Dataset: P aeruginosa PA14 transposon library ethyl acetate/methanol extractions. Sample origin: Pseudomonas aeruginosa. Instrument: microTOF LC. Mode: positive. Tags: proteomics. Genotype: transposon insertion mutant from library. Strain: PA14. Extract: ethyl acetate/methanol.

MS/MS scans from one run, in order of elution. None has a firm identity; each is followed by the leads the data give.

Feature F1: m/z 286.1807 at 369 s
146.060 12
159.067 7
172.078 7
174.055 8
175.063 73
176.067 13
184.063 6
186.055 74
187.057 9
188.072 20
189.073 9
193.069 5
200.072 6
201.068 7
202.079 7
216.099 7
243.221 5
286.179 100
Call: Likely calcium adduct ion: CaC15H29NNa+.

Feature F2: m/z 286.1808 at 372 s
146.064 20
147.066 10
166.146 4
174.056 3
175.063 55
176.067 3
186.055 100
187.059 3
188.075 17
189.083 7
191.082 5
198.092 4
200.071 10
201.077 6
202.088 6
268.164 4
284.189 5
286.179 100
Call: Likely calcium adduct ion: CaC15H29NNa+.

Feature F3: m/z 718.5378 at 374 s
85.102 8 C6H13+
95.087 14 C7H11+
121.106 5
135.126 6
164.008 5
239.231 13
265.244 9
282.281 11 C18H36NO+
308.291 5
313.275 9 C19H37O3+
330.115 5
339.297 7
575.488 6
576.500 7 C36H66NO4+
577.516 100 C37H69O4+
578.517 39
579.530 14
659.293 6
Call: Likely formula C39H76NO8P ([M+H]+, ion C39H77NO8P+).

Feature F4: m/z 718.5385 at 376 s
95.089 14
97.105 6
107.085 6 C8H11+
123.117 15 C9H15+
195.175 8 C13H23O+
205.193 5 C15H25+
239.244 7
257.255 5
282.279 12 C18H36NO+
289.165 5
308.299 14
309.300 6
575.507 5 C37H67O4+
576.510 12 C33H71NO4P+
577.514 100
578.514 57 C36H68NO4+
579.523 10
626.428 6
Call: Likely formula C39H76NO8P ([M+H]+, ion C39H77NO8P+). Likely class: Glycerophospholipids.

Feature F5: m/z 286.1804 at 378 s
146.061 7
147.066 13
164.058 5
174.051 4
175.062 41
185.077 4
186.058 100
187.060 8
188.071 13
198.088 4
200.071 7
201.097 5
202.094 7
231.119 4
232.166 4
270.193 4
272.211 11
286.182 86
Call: Likely formula C18H23NO2 ([M+H]+, ion C18H24NO2+).

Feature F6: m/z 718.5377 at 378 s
81.062 4
97.099 6
155.002 7
216.043 5
239.235 12 C16H31O+
265.254 18 C18H33O+
282.286 12
283.288 5
308.301 7
311.249 5
313.273 7 C19H37O3+
339.286 7 C21H39O3+
482.777 4
575.498 10
576.497 8
577.519 100 C37H69O4+
578.522 45
579.532 11
Call: Likely formula C39H76NO8P ([M+H]+, ion C39H77NO8P+).

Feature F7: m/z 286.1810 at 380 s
146.060 13 C9H8NO+
147.070 8
159.063 5
174.056 12 C10H8NO2+
175.062 53
176.075 5
184.072 5
186.055 57 C11H8NO2+
187.057 12
188.069 12 C11H10NO2+
189.073 4
200.070 5 C12H10NO2+
201.078 16
202.088 12 C12H12NO2+
212.079 4
258.186 7 C17H24NO+
273.206 6
286.180 100 precursor
Call: Likely formula C18H23NO2 ([M+H]+, ion C18H24NO2+).
Structure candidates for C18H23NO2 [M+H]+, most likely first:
31% 1-hydroxy-2-(non-1-en-1-yl)quinolin-4-one, CCCCCCCC=Cc1cc(=O)c2ccccc2n1O
8% 1-hydroxy-2-[(E)-non-2-enyl]quinolin-4-one, CCCCCCC=CCc1cc(=O)c2ccccc2n1O
61% other

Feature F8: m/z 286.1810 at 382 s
132.043 5 C8H6NO+
146.060 10 C9H8NO+
147.068 11
158.056 4
174.054 5 C10H8NO2+
175.062 27
176.071 6 C10H10NO2+
180.056 5
183.062 4
186.056 57 C11H8NO2+
187.060 9
188.073 25 C11H10NO2+
189.075 4
200.072 4 C12H10NO2+
202.087 6 C12H12NO2+
270.190 5
272.197 12
286.180 100 precursor
Call: Likely formula C18H23NO2 ([M+H]+, ion C18H24NO2+).
Structure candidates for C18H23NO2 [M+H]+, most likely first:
38% 1-hydroxy-2-(non-1-en-1-yl)quinolin-4-one, CCCCCCCC=Cc1cc(=O)c2ccccc2n1O
9% 1-hydroxy-2-[(E)-non-2-enyl]quinolin-4-one, CCCCCCC=CCc1cc(=O)c2ccccc2n1O
3% 3-(3-cyclohexylpropyl)-4-hydroxy-1H-quinolin-2-one, O=c1[nH]c2ccccc2c(O)c1CCCC1CCCCC1
50% other

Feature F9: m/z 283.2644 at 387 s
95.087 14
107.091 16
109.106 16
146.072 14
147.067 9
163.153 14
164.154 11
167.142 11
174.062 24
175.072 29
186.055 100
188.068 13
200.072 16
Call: Best ion formula, uncertain: C18H35O2+. This scan alone may not settle the call. Much of the strong signal is not assigned to this ion.

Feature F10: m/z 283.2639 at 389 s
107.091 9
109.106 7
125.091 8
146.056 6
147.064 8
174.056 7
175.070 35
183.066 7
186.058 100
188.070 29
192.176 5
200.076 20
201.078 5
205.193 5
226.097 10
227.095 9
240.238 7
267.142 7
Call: Best ion formula, uncertain: C18H35O2+. This scan alone may not settle the call. Much of the strong signal is not assigned to this ion.

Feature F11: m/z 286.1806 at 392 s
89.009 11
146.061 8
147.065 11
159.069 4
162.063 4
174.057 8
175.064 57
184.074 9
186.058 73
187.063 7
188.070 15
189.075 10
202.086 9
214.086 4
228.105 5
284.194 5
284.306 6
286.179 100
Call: Likely formula C18H23NO2 ([M+H]+, ion C18H24NO2+).

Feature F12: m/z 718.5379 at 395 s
83.086 4
95.083 8
121.094 4
149.131 5 C11H17+
163.164 4
237.228 4
239.236 8 C16H31O+
265.256 8
280.257 4
282.283 13
308.300 9
313.274 5 C19H37O3+
370.200 4
406.315 5
575.506 29 C37H67O4+
576.511 7
577.518 100 C37H69O4+
578.523 35
Call: Tentatively the lipid PE 34:1 (C39H76NO8P, [M+H]+). This scan alone may not settle the call.

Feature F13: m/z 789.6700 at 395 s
158.963 5
218.995 3
249.947 5
256.306 4
259.161 4 C10H24N2NaO4+
282.141 4
286.177 4
288.201 4
360.320 35 C22H43NNaO+
361.322 11
406.330 100
407.330 22
408.335 6
409.164 4
443.338 3
485.428 3
Call: Best ion formula, uncertain: C46H90N2NaO6+.

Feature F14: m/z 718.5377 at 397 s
95.088 5
111.117 5 C8H15+
149.130 5
181.152 5
239.241 8
260.180 4
265.252 14 C18H33O+
267.268 4 C18H35O+
280.260 7
282.282 7 C18H36NO+
283.265 7 C18H35O2+
308.302 5
340.279 4
575.502 27
576.511 10 C33H71NO4P+
577.516 100 C37H69O4+
578.519 39
579.529 19
Call: Probably PE 34:1, C39H76NO8P, as [M+H]+.

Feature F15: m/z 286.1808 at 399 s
146.058 14 C9H8NO+
147.064 13
158.060 9 C10H8NO+
159.069 11
162.060 7
166.006 6
174.056 10 C10H8NO2+
175.063 43
176.077 9
186.055 79 C11H8NO2+
187.054 15
188.069 61 C11H10NO2+
200.061 4
201.084 10
202.082 6
213.101 5
269.177 4
286.178 100 precursor
Call: Likely formula C18H23NO2 ([M+H]+, ion C18H24NO2+).
Structure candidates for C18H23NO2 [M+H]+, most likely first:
31% 1-hydroxy-2-(non-1-en-1-yl)quinolin-4-one, CCCCCCCC=Cc1cc(=O)c2ccccc2n1O
5% 3-(3-cyclohexylpropyl)-4-hydroxy-1H-quinolin-2-one, O=c1[nH]c2ccccc2c(O)c1CCCC1CCCCC1
3% 1-hydroxy-2-[(E)-non-2-enyl]quinolin-4-one, CCCCCCC=CCc1cc(=O)c2ccccc2n1O
61% other

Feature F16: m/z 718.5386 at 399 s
95.089 4
109.101 6 C8H13+
121.104 5
239.235 9 C16H31O+
247.243 5 C18H31+
265.256 12
282.280 13 C18H36NO+
308.298 8 C20H38NO+
309.306 4
313.274 5 C19H37O3+
339.291 9 C21H39O3+
476.020 3
575.503 17 C37H67O4+
576.496 5
577.514 100
578.518 32
580.536 4
635.922 4
Call: Likely formula C39H76NO8P ([M+H]+, ion C39H77NO8P+). Likely class: Glycerophospholipids.

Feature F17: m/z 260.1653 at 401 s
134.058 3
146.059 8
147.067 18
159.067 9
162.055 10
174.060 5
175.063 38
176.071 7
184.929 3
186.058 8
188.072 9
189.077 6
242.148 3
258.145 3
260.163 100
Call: Likely calcium adduct ion: CaC15H26N+.

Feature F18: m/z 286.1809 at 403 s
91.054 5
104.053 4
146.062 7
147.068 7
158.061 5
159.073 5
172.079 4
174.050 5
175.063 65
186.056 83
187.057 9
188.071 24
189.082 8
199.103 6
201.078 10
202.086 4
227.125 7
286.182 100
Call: Likely calcium adduct ion: CaC15H29NNa+.

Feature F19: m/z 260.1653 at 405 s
130.066 4
143.992 3
144.045 4
146.067 10
147.068 19
148.069 4
159.068 3
162.048 3
163.064 3
175.063 98
185.077 3
186.059 10
188.069 16 C11H10NO2+
189.070 5
190.079 4
198.080 4
258.155 12
260.164 100 precursor
Call: Likely formula C16H21NO2 ([M+H]+, ion C16H22NO2+).
Structure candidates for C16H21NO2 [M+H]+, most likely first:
24% 2-heptyl-3-hydroxy-4(1H)-Quinolone, CCCCCCCc1nc2ccccc2c(O)c1O
76% other

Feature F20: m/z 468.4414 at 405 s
102.092 21 C5H12NO+
116.051 12
166.163 9
311.296 57 C20H39O2+
312.291 14 C19H38NO2+
328.328 16
334.275 7
368.351 100 C23H46NO2+
369.361 34
370.333 7 C22H44NO3+
421.352 7
444.305 7
465.334 5
468.446 29 precursor
Call: [M+H]+ of C29H57NO3; a weak lead is CCCCCCCCCCCCCCCCCC(=O)OCCN1C(C)(C)CC(O)CC1(C)C or something close to it.
Structure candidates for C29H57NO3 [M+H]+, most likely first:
59% CCCCCCCCCCCCCCCCCC(=O)OCCN1C(C)(C)CC(O)CC1(C)C
41% other

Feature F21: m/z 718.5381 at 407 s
67.061 4
109.093 4
150.136 4
207.152 4
237.219 5 C16H29O+
239.236 7 C16H31O+
265.254 15 C18H33O+
282.275 7
308.301 5
313.273 7 C19H37O3+
339.283 7
542.737 4
575.503 23 C37H67O4+
576.501 11 C36H66NO4+
577.516 100 C37H69O4+
578.518 28
579.524 8
630.615 5
Call: Tentatively the lipid PE 34:1 (C39H76NO8P, [M+H]+). This scan alone may not settle the call.

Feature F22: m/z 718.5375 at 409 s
95.087 9 C7H11+
111.115 5
121.100 7 C9H13+
135.111 5
137.132 7 C10H17+
139.108 4
239.236 6 C16H31O+
265.253 16 C18H33O+
282.284 7
308.302 7
313.279 11
339.283 7
406.362 4
575.506 28 C37H67O4+
576.505 9
577.516 100 C37H69O4+
578.519 37
579.532 5
Call: Tentatively the lipid PE 34:1 (C39H76NO8P, [M+H]+). This scan alone may not settle the call.

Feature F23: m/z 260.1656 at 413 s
133.056 4
144.045 7 C9H6NO+
146.059 13 C9H8NO+
147.070 20
161.051 5
175.063 95
176.068 20
186.054 9
188.073 37
196.069 7
203.089 6
241.098 5
258.145 5
260.166 100 precursor
Call: Likely formula C16H21NO2 ([M+H]+, ion C16H22NO2+).
Structure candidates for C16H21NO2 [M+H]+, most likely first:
39% 2-heptyl-3-hydroxy-4(1H)-Quinolone, CCCCCCCc1nc2ccccc2c(O)c1O
61% other

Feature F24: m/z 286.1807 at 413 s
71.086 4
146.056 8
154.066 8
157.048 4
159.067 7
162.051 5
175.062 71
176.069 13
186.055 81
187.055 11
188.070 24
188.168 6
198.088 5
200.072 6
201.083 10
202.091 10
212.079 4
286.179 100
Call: Likely calcium adduct ion: CaC15H29NNa+.

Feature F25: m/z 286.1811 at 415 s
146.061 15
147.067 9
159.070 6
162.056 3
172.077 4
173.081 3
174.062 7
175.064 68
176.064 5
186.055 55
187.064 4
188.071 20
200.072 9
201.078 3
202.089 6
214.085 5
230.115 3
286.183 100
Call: Likely calcium adduct ion: CaC15H29NNa+.
